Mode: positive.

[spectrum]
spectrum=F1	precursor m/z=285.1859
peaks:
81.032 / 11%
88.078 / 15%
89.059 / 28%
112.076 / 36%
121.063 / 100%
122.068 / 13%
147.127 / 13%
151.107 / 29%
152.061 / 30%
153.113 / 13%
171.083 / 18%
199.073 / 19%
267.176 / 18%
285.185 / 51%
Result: Ion formula C19H25O2+; adduct and structure open. Elutes at 3.5 min.

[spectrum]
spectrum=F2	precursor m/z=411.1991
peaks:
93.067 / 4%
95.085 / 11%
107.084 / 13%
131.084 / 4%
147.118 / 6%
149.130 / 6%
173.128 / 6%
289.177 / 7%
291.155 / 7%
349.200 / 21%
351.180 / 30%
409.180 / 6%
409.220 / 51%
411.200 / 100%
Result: Best ion formula, uncertain: C19H32NaO8+. Elutes at 3.5 min.

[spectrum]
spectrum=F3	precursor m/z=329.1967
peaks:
79.053 / 25%
85.064 / 8% C5H9O+
91.053 / 6%
93.069 / 49% C7H9+
95.083 / 12%
98.983 / 18%
105.070 / 7% C8H9+
107.085 / 35% C8H11+
111.079 / 7%
121.100 / 15%
133.100 / 10%
149.133 / 100% C11H17+
174.990 / 13%
189.166 / 12%
Result: Likely formula C17H28O6 ([M+H]+, ion C17H29O6+). (p = 0.78). Elutes at 3.5 min.

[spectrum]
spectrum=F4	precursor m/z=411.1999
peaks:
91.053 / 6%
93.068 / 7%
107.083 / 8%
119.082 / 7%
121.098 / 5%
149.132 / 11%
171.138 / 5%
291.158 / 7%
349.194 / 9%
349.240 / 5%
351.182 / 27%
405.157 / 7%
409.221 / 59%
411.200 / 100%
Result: Likely formula C19H32O8 ([M+Na]+, ion C19H32NaO8+). Elutes at 3.5 min.

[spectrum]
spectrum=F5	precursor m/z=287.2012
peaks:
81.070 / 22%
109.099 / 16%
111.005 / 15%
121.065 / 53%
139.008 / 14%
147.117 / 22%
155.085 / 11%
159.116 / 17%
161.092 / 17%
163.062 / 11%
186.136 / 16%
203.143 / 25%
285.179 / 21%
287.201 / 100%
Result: Best ion formula, uncertain: C19H27O2+. Elutes at 3.6 min.

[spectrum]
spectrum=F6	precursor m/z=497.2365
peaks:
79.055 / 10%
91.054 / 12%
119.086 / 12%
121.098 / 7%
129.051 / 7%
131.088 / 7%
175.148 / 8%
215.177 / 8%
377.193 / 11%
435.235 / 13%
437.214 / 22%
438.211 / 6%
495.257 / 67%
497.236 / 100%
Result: Mass differences fit C2H4O2 to 437.214. Small ions: 119.086 C9H11+, 91.054 C7H7+, 79.055 C6H7+. Elutes at 3.6 min.

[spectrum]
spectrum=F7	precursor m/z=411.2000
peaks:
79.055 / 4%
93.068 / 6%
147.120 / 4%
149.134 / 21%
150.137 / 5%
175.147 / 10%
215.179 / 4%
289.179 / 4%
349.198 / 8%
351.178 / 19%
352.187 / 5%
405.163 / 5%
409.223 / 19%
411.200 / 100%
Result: Likely formula C19H32O8 ([M+Na]+, ion C19H32NaO8+). Elutes at 3.6 min.

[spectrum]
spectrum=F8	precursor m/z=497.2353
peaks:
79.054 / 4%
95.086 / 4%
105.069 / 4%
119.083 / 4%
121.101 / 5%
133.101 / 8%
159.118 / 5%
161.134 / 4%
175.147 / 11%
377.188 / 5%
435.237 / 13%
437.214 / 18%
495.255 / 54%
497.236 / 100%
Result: Best ion formula, uncertain: C23H38NaO10+. This ion alone may not settle the call. Elutes at 3.6 min.

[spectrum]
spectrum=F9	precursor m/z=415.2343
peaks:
79.053 / 14% C6H7+
95.086 / 20% C7H11+
109.100 / 13%
119.088 / 31%
121.102 / 14%
131.085 / 13% C10H11+
133.102 / 24% C10H13+
147.117 / 21% C11H15+
175.149 / 100% C13H19+
215.180 / 19% C16H23+
233.183 / 12%
235.177 / 15%
413.257 / 22%
413.299 / 13%
Result: Best ion formula, uncertain: C21H35O8+. (p = 0.60). Elutes at 3.6 min.

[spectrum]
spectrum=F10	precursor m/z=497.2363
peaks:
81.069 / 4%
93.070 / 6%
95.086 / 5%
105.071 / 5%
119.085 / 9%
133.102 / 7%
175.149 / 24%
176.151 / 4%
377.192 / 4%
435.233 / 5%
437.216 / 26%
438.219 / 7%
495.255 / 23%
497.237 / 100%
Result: Best ion formula, uncertain: C23H38NaO10+. This ion alone may not settle the call. Elutes at 3.6 min.

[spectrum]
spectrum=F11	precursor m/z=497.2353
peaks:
81.069 / 4% C6H9+
95.084 / 4%
105.069 / 4%
119.085 / 9% C9H11+
120.089 / 2%
133.100 / 4% C10H13+
147.117 / 4% C11H15+
175.148 / 16% C13H19+
176.156 / 4% C13H20+•
317.172 / 2% C17H26NaO4+
437.215 / 23%
438.218 / 5%
495.257 / 9%
497.235 / 100% C23H38NaO10+ (precursor)
Result: Best ion formula, uncertain: C23H38NaO10+. (p = 0.68). Elutes at 3.6 min.

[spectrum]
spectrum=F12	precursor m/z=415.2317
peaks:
79.054 / 6% C6H7+
81.069 / 6% C6H9+
91.053 / 13% C7H7+
105.071 / 6%
107.085 / 7% C8H11+
117.069 / 5% C9H9+
119.086 / 84% C9H11+
120.089 / 6%
121.101 / 6% C9H13+
133.101 / 12% C10H13+
135.081 / 6% C9H11O+
147.118 / 10%
175.148 / 100% C13H19+
176.152 / 11%
Result: Likely formula C21H34O8 ([M+H]+, ion C21H35O8+). (p = 0.90). Elutes at 3.7 min.
Candidates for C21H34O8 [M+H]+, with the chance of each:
CC(=O)OC(C)C=CC1=C(C)CC(OC2OC(CO)C(O)C(O)C2O)CC1(C)C (in silico) (0.11)
not listed (0.89)

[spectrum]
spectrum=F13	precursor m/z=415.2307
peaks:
79.054 / 5% C6H7+
81.070 / 3%
91.053 / 6% C7H7+
93.069 / 4% C7H9+
95.085 / 6% C7H11+
105.071 / 7% C8H9+
107.085 / 4% C8H11+
119.085 / 89% C9H11+
120.090 / 4%
133.101 / 17% C10H13+
135.082 / 8%
175.148 / 100% C13H19+
176.151 / 14%
233.189 / 4%
Result: Likely formula C21H34O8 ([M+H]+, ion C21H35O8+). (p = 0.90). Elutes at 3.7 min.
Candidates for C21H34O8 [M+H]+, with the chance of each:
CC(=O)OC(C)C=CC1=C(C)CC(OC2OC(CO)C(O)C(O)C2O)CC1(C)C (in silico) (0.11)
not listed (0.89)

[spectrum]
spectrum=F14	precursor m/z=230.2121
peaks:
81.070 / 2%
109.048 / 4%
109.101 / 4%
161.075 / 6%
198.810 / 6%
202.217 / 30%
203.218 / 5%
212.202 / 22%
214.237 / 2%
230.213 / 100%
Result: Best ion formula, uncertain: C13H28NO2+. Elutes at 3.7 min.

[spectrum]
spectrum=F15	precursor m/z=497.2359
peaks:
81.070 / 4% C6H9+
91.053 / 4%
105.072 / 4%
107.086 / 5% C8H11+
119.085 / 8% C9H11+
133.101 / 6% C10H13+
165.092 / 3% C10H13O2+
175.150 / 18%
377.196 / 3% C21H29O6+
435.235 / 4% C22H36NaO7+ (CH2O3 lost)
437.212 / 22% C21H34NaO8+ (C2H4O2 lost)
438.219 / 4%
495.256 / 10%
497.236 / 100% C23H38NaO10+ (precursor)
Result: Best ion formula, uncertain: C23H38NaO10+. (p = 0.68). Elutes at 3.7 min.

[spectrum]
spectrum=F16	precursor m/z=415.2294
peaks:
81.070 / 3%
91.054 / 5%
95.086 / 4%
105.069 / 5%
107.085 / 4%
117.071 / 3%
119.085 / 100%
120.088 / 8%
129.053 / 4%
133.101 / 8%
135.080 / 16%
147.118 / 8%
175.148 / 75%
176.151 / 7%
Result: Small ions: 133.101 C10H13+, 119.085 C9H11+. Elutes at 3.7 min.

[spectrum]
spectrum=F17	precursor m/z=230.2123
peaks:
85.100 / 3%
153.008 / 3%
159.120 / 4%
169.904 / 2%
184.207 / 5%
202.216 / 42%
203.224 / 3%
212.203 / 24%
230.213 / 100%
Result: Mass differences fit CH2O2 to 184.207. Small ions: 85.100 C6H13+. Elutes at 3.7 min.

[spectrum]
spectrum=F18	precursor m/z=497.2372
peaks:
101.059 / 3% C5H9O2+
105.071 / 3% C8H9+
107.086 / 3% C8H11+
119.085 / 8% C9H11+
133.101 / 7% C10H13+
147.117 / 3% C11H15+
165.090 / 5% C10H13O2+
175.148 / 11% C13H19+
377.188 / 3%
435.237 / 4% C22H36NaO7+ (CH2O3 lost)
437.217 / 15% C23H33O8+ (H5NaO2 lost)
441.341 / 5%
495.258 / 16%
497.239 / 100% C23H38NaO10+ (precursor)
Result: Best ion formula, uncertain: C23H38NaO10+. (p = 0.68). Elutes at 3.7 min.

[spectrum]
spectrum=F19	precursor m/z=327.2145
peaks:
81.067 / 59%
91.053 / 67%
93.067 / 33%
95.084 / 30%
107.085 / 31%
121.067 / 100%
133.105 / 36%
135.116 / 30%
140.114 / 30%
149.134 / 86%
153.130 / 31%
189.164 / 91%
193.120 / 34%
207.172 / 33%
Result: Small ions: 135.116 C10H15+, 107.085 C8H11+. Elutes at 3.7 min.

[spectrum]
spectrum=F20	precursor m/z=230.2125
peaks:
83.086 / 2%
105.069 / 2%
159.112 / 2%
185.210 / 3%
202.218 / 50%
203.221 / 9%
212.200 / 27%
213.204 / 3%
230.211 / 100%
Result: Ion formula C13H28NO2+; adduct and structure open. This scan alone may not settle the call. Elutes at 3.7 min.

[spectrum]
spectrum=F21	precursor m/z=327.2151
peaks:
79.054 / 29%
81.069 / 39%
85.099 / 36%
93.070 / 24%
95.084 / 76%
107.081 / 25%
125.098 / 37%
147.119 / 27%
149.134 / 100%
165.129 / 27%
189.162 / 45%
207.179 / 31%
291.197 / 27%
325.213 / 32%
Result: Best ion formula, uncertain: C18H31O5+. This scan alone may not settle the call. Much of the strong signal is not assigned to this ion. Elutes at 3.7 min.

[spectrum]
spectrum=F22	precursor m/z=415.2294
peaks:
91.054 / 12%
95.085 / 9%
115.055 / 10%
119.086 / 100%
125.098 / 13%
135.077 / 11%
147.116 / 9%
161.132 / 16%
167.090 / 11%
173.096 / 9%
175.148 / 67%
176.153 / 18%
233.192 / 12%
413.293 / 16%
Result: Small ions: 161.132 C12H17+, 119.086 C9H11+, 115.055 C9H7+, 95.085 C7H11+, 91.054 C7H7+. Elutes at 3.7 min.

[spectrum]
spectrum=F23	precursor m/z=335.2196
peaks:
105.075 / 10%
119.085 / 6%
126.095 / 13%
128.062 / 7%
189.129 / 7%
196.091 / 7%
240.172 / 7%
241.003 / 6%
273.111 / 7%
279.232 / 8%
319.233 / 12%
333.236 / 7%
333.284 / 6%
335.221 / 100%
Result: Best ion formula, uncertain: C18H32NaO4+. This scan alone may not settle the call. Elutes at 3.7 min.

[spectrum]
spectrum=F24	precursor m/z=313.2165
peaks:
121.064 / 100% C8H9O+
122.067 / 18%
131.086 / 6% C10H11+
133.099 / 6%
135.116 / 17% C10H15+
147.078 / 10%
161.094 / 13%
173.098 / 10%
175.115 / 6%
177.130 / 8%
269.186 / 6%
295.202 / 29%
311.202 / 8%
313.216 / 33% C21H29O2+ (precursor)
Result: Best ion formula, uncertain: C21H29O2+. This scan alone may not settle the call. (p = 0.84). Elutes at 3.7 min.
Candidates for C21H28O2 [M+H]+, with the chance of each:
Delta(1)-progesterone, CC(=O)C1CCC2C3CCC4=CC(=O)C=CC4(C)C3CCC12C (0.24)
not listed (0.76)

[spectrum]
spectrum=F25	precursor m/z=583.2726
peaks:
107.085 / 6% C8H11+
117.070 / 6% C9H9+
145.101 / 9% C11H13+
159.118 / 10%
173.132 / 5% C13H17+
201.164 / 17% C15H21+
343.182 / 4%
401.233 / 4% C24H33O5+
463.233 / 4% C25H35O8+
521.270 / 6% C26H42NaO9+ (CH2O3 lost)
523.251 / 13% C25H40NaO10+ (C2H4O2 lost)
524.248 / 5%
581.290 / 32%
583.271 / 100% C27H44NaO12+ (precursor)
Result: Best ion formula, uncertain: C27H44NaO12+. This scan alone may not settle the call. (p = 0.78). Elutes at 3.7 min.

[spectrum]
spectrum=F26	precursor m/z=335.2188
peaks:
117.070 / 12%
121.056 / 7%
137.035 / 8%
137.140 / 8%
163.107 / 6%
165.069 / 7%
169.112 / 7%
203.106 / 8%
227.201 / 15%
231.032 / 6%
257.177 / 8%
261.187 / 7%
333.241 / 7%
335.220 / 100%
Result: Best ion formula, uncertain: C18H32NaO4+. This scan alone may not settle the call. Elutes at 3.7 min.

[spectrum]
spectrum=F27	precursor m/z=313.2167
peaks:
93.071 / 14%
105.070 / 12% C8H9+
121.065 / 100% C8H9O+
135.078 / 14%
135.115 / 15%
147.077 / 24%
159.074 / 10%
161.138 / 11%
173.098 / 11%
179.140 / 11%
187.148 / 11% C14H19+
293.191 / 12%
295.204 / 16% C21H27O+ (H2O lost)
313.215 / 21% C21H29O2+ (precursor)
Result: Likely formula C21H28O2 ([M+H]+, ion C21H29O2+). (p = 0.85). Elutes at 3.7 min.
Candidates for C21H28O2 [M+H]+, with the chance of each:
Delta(1)-progesterone, CC(=O)C1CCC2C3CCC4=CC(=O)C=CC4(C)C3CCC12C (0.25)
18-hydroxypregna-1,4,20-trien-3-one, C=CC1CCC2C3CCC4=CC(=O)C=CC4(C)C3CCC12CO (0.10)
CCCC12CCC3C(CCC4=CC(=O)C=CC43C)C1CCC2=O (0.05)
CC12C=CC(=O)C=C1CCC1C2CCC2(C)C(C3CO3)CCC12 (in silico) (0.04)
not listed (0.56)

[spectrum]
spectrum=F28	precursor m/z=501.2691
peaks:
79.053 / 7% C6H7+
81.069 / 11% C6H9+
95.085 / 12% C7H11+
105.072 / 10%
117.071 / 19% C9H9+
119.086 / 6% C9H11+
131.085 / 11% C10H11+
145.101 / 32% C11H13+
159.118 / 14% C12H15+
201.163 / 100% C15H21+
202.168 / 11%
261.186 / 7% C17H25O2+
326.278 / 20%
327.280 / 7%
Result: Likely formula C25H40O10 ([M+H]+, ion C25H41O10+). (p = 0.78). Elutes at 3.8 min.

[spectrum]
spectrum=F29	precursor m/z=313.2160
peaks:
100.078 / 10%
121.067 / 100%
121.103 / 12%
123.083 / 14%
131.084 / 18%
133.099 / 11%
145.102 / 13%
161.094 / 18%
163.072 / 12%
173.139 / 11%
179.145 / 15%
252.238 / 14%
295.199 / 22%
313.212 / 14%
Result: Best ion formula, uncertain: C21H29O2+. Much of the strong signal is not assigned to this ion. Elutes at 3.8 min.

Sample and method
Species: Homo sapiens
Instrument: maXis
Sample metadata: material: feces (swab extract); method: RP C18 LC-MS/MS positive, maXis qTOF; extract: 90% ethanol
Data set: AMG 500 antibiotics 09222016
Repository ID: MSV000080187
